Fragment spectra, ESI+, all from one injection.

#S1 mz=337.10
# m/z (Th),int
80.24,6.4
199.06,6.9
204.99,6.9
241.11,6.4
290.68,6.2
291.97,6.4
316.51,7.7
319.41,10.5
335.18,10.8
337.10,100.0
Tentative composition C18H18NaO5+. This ion alone may not settle the call. Retention time: 270 s.

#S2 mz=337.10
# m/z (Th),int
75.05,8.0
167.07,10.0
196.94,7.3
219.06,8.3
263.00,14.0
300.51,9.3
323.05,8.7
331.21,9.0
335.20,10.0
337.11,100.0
Tentative composition C18H18NaO5+. This ion alone may not settle the call. Retention time: 285 s.

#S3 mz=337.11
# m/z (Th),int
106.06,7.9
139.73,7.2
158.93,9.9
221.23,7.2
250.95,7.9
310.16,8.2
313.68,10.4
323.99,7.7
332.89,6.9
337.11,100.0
Tentative composition C18H18NaO5+. This ion alone may not settle the call. Retention time: 288 s.

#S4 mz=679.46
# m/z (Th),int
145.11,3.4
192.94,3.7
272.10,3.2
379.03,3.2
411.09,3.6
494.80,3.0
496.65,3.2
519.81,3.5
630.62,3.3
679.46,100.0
Tentative composition C33H68NaO12+. This ion alone may not settle the call. Retention time: 308 s.

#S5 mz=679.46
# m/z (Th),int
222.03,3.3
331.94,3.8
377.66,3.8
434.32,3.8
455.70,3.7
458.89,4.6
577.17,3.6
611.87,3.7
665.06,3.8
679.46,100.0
Tentative composition C33H68NaO12+. This ion alone may not settle the call. Retention time: 310 s.

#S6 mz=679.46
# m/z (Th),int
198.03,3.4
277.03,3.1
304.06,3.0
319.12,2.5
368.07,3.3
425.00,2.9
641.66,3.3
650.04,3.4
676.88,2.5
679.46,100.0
Tentative composition C33H68NaO12+. This ion alone may not settle the call. Retention time: 310 s.

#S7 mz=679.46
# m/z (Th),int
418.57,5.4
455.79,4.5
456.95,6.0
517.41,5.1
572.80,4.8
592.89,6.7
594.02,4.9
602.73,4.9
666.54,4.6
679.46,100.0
Tentative composition C33H68NaO12+. This ion alone may not settle the call. Retention time: 311 s.

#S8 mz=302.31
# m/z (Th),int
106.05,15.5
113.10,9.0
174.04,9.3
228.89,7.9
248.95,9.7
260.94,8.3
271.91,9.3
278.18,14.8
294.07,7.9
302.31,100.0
Tentative composition C18H40NO2+. A better scan would help confirm this. Retention time: 311 s.

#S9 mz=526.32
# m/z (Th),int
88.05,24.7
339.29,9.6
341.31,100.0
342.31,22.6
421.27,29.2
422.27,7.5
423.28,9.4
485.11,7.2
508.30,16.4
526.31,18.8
Probably LPS 18:0, C24H48NO9P, as [M+H]+. A better scan would help confirm this. Confidence 0.71. Retention time: 336 s.

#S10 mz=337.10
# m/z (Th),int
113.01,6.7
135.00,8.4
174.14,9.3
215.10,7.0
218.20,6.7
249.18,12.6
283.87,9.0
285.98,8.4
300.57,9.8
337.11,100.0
Tentative composition C18H18NaO5+. This ion alone may not settle the call. Retention time: 337 s.

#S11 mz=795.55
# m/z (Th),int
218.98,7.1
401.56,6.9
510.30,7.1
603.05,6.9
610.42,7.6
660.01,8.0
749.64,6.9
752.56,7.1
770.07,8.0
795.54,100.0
Tentative composition C39H80NaO14+. This ion alone may not settle the call. Retention time: 339 s.

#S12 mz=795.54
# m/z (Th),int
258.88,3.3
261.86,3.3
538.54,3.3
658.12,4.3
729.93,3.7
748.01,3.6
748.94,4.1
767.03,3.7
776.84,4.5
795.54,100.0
Tentative composition C39H80NaO14+. This ion alone may not settle the call. Retention time: 340 s.

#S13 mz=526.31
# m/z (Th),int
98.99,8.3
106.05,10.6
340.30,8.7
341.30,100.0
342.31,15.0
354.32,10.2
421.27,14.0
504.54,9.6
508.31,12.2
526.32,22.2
Tentatively the lipid LPS 18:0 (C24H48NO9P, [M+H]+). A better scan would help confirm this. Confidence 0.51. Retention time: 349 s.

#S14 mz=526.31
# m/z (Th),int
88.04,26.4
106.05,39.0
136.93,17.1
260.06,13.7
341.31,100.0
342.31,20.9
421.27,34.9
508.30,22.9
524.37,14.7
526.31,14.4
Tentatively the lipid LPS 18:0 (C24H48NO9P, [M+H]+). A better scan would help confirm this. Confidence 0.68. Retention time: 351 s.

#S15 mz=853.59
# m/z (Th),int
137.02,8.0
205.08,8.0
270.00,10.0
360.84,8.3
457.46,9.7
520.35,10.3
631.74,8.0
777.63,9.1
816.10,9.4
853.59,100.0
Composition C42H86NaO15+; not identified further. This ion alone may not settle the call. Retention time: 355 s.

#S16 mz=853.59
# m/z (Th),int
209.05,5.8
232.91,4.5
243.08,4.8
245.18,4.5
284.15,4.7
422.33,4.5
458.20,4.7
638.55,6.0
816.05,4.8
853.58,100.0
Composition C42H86NaO15+; not identified further. This ion alone may not settle the call. Retention time: 356 s.

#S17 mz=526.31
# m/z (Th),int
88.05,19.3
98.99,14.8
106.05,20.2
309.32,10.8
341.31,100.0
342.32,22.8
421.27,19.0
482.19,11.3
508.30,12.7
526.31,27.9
Probably LPS 18:0, C24H48NO9P, as [M+H]+. A better scan would help confirm this. Confidence 0.74. Retention time: 356 s.

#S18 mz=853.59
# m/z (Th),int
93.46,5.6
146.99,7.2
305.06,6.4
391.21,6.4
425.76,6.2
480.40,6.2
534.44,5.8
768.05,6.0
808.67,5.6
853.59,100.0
Composition C42H86NaO15+; not identified further. This ion alone may not settle the call. Retention time: 357 s.

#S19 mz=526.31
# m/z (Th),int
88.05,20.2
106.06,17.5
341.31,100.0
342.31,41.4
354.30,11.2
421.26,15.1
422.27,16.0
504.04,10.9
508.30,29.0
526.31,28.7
Tentatively the lipid LPS 18:0 (C24H48NO9P, [M+H]+). A better scan would help confirm this. Confidence 0.66. Retention time: 360 s.

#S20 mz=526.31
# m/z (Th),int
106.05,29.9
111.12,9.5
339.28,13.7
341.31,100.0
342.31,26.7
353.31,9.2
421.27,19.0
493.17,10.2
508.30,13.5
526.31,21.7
Composition C24H49NO9P+; not identified further. Likely class: Glycerophospholipids. A better scan would help confirm this. Confidence 0.93. Retention time: 364 s.

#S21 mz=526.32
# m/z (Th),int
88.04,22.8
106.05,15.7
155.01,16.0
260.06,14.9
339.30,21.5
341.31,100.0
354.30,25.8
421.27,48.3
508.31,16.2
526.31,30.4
Tentatively the lipid LPS 18:0 (C24H48NO9P, [M+H]+). A better scan would help confirm this. Confidence 0.60. Retention time: 368 s.

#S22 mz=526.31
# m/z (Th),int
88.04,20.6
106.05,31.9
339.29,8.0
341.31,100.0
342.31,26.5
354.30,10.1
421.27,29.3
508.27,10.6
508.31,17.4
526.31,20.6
Tentatively the lipid LPS 18:0 (C24H48NO9P, [M+H]+). A better scan would help confirm this. Confidence 0.51. Retention time: 369 s.

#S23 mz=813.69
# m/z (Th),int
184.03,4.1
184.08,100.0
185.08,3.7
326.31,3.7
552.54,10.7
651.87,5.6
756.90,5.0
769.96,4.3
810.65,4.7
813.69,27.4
Tentatively the lipid SM 42:2;O2 (C47H93N2O6P, [M+H]+). A better scan would help confirm this. Confidence 0.65. Retention time: 376 s.

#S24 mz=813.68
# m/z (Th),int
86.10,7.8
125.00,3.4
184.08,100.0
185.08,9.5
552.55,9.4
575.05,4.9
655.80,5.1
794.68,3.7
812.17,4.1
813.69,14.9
Probably SM 42:2;O2, C47H93N2O6P, as [M+H]+. A better scan would help confirm this. Confidence 0.88. Retention time: 385 s.

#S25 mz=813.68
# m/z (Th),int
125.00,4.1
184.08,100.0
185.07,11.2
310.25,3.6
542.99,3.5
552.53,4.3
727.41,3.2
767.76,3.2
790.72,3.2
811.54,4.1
[M+H]+ of SM 42:2;O2, C47H93N2O6P. A better scan would help confirm this. Confidence 0.93. Retention time: 389 s.

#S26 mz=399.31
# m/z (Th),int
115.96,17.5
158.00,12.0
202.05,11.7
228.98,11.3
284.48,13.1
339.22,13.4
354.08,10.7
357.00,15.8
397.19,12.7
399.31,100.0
Tentative composition C21H44NaO5+. This ion alone may not settle the call. Retention time: 392 s.

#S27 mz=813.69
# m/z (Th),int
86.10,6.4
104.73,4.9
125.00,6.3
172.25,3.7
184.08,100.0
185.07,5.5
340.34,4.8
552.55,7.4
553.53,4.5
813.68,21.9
[M+H]+ of SM 42:2;O2, C47H93N2O6P. A better scan would help confirm this. Confidence 0.93. Retention time: 393 s.

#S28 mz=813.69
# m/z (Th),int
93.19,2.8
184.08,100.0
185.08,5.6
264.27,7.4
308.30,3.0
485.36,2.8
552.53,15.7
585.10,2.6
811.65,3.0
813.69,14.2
Probably SM 42:2;O2, C47H93N2O6P, as [M+H]+. A better scan would help confirm this. Confidence 0.84. Retention time: 394 s.

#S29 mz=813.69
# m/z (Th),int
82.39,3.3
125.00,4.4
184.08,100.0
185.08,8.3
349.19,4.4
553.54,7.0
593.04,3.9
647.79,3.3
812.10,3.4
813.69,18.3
[M+H]+ of SM 42:2;O2, C47H93N2O6P. A better scan would help confirm this. Confidence 0.93. Retention time: 395 s.

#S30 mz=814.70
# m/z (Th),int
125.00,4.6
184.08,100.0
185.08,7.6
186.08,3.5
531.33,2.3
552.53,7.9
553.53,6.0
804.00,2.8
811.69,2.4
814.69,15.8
Probably SM 42:2;O2, C47H93N2O6P, as [M+H]+. What was isolated is the M+1 isotope of that ion. Confidence 0.71. Retention time: 396 s.

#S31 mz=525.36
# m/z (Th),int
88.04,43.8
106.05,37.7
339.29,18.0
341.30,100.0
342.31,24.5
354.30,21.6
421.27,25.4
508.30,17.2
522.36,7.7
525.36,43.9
Tentative composition C31H50NaO5+. This ion alone may not settle the call. Retention time: 398 s.

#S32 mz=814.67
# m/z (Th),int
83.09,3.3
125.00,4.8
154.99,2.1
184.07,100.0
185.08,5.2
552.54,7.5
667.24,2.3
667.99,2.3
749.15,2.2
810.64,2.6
Tentative composition C47H93NO7P+. Retention time: 401 s.

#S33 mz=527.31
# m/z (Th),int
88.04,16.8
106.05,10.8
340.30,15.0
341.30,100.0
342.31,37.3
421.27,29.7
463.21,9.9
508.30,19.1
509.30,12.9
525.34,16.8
Tentative composition C24H49NO9P+. What was isolated is the M+1 isotope of that ion. Confidence 0.65. Retention time: 402 s.

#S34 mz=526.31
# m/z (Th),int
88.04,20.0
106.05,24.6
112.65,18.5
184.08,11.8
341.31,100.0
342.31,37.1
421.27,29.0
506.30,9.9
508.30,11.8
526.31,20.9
Tentatively the lipid LPS 18:0 (C24H48NO9P, [M+H]+). A better scan would help confirm this. Confidence 0.55. Retention time: 403 s.

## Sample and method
Mass spectrometer: impact
Run type: blank
Method: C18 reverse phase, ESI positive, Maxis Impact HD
Title: Malawi Legume Study
